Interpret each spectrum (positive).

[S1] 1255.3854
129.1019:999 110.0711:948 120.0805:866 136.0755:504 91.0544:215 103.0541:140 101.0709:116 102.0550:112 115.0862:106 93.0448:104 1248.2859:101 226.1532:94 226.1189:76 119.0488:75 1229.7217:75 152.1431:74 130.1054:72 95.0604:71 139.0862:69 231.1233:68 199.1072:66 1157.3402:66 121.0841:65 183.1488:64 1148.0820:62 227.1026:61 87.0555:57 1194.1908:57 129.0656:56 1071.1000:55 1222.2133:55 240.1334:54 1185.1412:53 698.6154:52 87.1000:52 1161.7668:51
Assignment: Low-mass fragments fit 152.1431 C10H18N+, 139.0862 C7H11N2O+, 136.0755 C8H10NO+, 129.1019 C6H13N2O+, 129.0656 C5H9N2O2+, 120.0805 C8H10N+, 115.0862 C5H11N2O+, 110.0711 C5H8N3+, 103.0541 C8H7+, 102.0550 C4H8NO2+, 101.0709 C4H9N2O+, 95.0604 C5H7N2+, 93.0448 C5H5N2+, 91.0544 C7H7+, 87.0555 C3H7N2O+. Possible markers: 136.0755 (tyrosine immonium), 120.0805 (phenylalanine immonium), 110.0711 (histidine immonium). tR 2.7 min.

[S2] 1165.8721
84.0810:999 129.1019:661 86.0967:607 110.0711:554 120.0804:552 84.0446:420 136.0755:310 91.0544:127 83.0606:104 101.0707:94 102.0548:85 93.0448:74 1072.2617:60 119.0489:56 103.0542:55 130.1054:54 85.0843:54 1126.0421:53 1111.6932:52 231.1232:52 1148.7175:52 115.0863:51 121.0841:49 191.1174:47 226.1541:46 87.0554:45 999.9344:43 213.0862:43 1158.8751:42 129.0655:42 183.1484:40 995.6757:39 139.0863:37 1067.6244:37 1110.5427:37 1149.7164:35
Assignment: Low-mass fragments fit 136.0755 C8H10NO+, 129.1019 C6H13N2O+, 120.0804 C8H10N+, 115.0863 C5H11N2O+, 110.0711 C5H8N3+, 103.0542 C8H7+, 102.0548 C4H8NO2+, 101.0707 C4H9N2O+, 93.0448 C5H5N2+, 91.0544 C7H7+, 86.0967 C5H12N+, 84.0810 C5H10N+, 84.0446 C4H6NO+, 83.0606 C4H7N2+. Possible markers: 136.0755 (tyrosine immonium), 120.0804 (phenylalanine immonium), 110.0711 (histidine immonium). tR 2.7 min.

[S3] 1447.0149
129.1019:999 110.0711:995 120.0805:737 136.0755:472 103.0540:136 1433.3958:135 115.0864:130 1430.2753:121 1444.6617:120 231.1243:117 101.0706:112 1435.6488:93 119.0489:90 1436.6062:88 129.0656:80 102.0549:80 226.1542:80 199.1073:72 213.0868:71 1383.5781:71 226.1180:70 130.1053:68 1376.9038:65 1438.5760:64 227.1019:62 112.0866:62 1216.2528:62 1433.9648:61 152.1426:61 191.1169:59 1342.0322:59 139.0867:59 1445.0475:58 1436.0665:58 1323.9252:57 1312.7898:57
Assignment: Low-mass fragments fit 152.1426 C10H18N+, 139.0867 C7H11N2O+, 136.0755 C8H10NO+, 129.1019 C6H13N2O+, 129.0656 C5H9N2O2+, 120.0805 C8H10N+, 115.0864 C5H11N2O+, 112.0866 C5H10N3+, 110.0711 C5H8N3+, 103.0540 C8H7+, 102.0549 C4H8NO2+, 101.0706 C4H9N2O+. Possible markers: 136.0755 (tyrosine immonium), 120.0805 (phenylalanine immonium), 110.0711 (histidine immonium). tR 2.7 min.

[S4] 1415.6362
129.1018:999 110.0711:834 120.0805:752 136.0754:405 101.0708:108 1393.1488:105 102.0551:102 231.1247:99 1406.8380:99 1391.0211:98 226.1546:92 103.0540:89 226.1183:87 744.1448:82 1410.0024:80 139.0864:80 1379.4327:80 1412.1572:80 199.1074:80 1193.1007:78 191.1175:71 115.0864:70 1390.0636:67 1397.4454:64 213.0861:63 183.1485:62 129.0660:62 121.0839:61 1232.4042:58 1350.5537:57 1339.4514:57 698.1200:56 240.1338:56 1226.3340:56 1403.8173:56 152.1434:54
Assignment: Low-mass fragments fit 152.1434 C10H18N+, 139.0864 C7H11N2O+, 136.0754 C8H10NO+, 129.1018 C6H13N2O+, 129.0660 C5H9N2O2+, 120.0805 C8H10N+, 115.0864 C5H11N2O+, 110.0711 C5H8N3+, 103.0540 C8H7+, 102.0551 C4H8NO2+, 101.0708 C4H9N2O+. Possible markers: 136.0754 (tyrosine immonium), 120.0805 (phenylalanine immonium), 110.0711 (histidine immonium). tR 2.7 min.

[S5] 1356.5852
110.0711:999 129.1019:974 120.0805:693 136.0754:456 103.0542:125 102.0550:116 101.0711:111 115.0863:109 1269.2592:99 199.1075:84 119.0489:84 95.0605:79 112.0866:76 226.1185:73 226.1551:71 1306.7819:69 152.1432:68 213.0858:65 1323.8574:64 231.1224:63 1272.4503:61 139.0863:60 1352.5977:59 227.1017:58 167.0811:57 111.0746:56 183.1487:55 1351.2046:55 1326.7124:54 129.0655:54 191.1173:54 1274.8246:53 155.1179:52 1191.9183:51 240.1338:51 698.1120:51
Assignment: Low-mass fragments fit 167.0811 C8H11N2O2+, 155.1179 C8H15N2O+, 152.1432 C10H18N+, 139.0863 C7H11N2O+, 136.0754 C8H10NO+, 129.1019 C6H13N2O+, 129.0655 C5H9N2O2+, 120.0805 C8H10N+, 115.0863 C5H11N2O+, 112.0866 C5H10N3+, 110.0711 C5H8N3+, 103.0542 C8H7+, 102.0550 C4H8NO2+, 101.0711 C4H9N2O+, 95.0605 C5H7N2+. Possible markers: 136.0754 (tyrosine immonium), 120.0805 (phenylalanine immonium), 110.0711 (histidine immonium). tR 2.7 min.

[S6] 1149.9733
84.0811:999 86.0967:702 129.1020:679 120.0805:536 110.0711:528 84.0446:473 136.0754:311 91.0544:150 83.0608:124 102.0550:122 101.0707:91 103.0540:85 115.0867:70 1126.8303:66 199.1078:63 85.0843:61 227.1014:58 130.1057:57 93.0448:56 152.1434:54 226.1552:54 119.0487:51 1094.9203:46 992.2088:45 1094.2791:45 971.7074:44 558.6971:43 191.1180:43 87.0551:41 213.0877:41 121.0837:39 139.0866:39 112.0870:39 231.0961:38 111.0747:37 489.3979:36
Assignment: Low-mass fragments fit 152.1434 C10H18N+, 136.0754 C8H10NO+, 129.1020 C6H13N2O+, 120.0805 C8H10N+, 115.0867 C5H11N2O+, 110.0711 C5H8N3+, 103.0540 C8H7+, 102.0550 C4H8NO2+, 101.0707 C4H9N2O+, 93.0448 C5H5N2+, 91.0544 C7H7+, 86.0967 C5H12N+, 84.0811 C5H10N+, 84.0446 C4H6NO+, 83.0608 C4H7N2+. Possible markers: 136.0754 (tyrosine immonium), 120.0805 (phenylalanine immonium), 110.0711 (histidine immonium). tR 2.7 min.

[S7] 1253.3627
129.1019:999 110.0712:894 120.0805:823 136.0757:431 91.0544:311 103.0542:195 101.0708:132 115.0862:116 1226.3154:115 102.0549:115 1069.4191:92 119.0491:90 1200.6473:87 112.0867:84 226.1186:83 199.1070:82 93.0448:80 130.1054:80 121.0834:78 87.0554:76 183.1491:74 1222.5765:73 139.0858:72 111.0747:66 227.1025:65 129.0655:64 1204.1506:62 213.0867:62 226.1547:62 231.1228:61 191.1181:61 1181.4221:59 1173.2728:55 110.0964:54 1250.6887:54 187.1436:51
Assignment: Low-mass fragments fit 136.0757 C8H10NO+, 129.1019 C6H13N2O+, 129.0655 C5H9N2O2+, 120.0805 C8H10N+, 115.0862 C5H11N2O+, 112.0867 C5H10N3+, 110.0964 C7H12N+, 110.0712 C5H8N3+, 103.0542 C8H7+, 102.0549 C4H8NO2+, 101.0708 C4H9N2O+, 93.0448 C5H5N2+, 91.0544 C7H7+, 87.0554 C3H7N2O+. Possible markers: 136.0757 (tyrosine immonium), 120.0805 (phenylalanine immonium), 110.0712 (histidine immonium). tR 2.7 min.

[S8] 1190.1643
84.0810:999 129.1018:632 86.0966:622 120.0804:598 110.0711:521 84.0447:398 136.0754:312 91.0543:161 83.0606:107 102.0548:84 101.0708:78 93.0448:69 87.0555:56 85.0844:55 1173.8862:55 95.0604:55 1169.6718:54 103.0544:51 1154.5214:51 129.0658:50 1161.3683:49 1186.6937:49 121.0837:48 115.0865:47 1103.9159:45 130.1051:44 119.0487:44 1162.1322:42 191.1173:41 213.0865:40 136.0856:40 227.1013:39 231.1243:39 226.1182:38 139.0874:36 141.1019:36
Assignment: Low-mass fragments fit 136.0754 C8H10NO+, 129.1018 C6H13N2O+, 129.0658 C5H9N2O2+, 120.0804 C8H10N+, 110.0711 C5H8N3+, 103.0544 C8H7+, 102.0548 C4H8NO2+, 101.0708 C4H9N2O+, 95.0604 C5H7N2+, 93.0448 C5H5N2+, 91.0543 C7H7+, 87.0555 C3H7N2O+, 86.0966 C5H12N+, 84.0810 C5H10N+, 84.0447 C4H6NO+, 83.0606 C4H7N2+. Possible markers: 136.0754 (tyrosine immonium), 120.0804 (phenylalanine immonium), 110.0711 (histidine immonium). tR 2.7 min.

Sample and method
Sample metadata: run type: medium control; method: positive mode LC-MS, Q Exactive; material: cancer cell extract
Data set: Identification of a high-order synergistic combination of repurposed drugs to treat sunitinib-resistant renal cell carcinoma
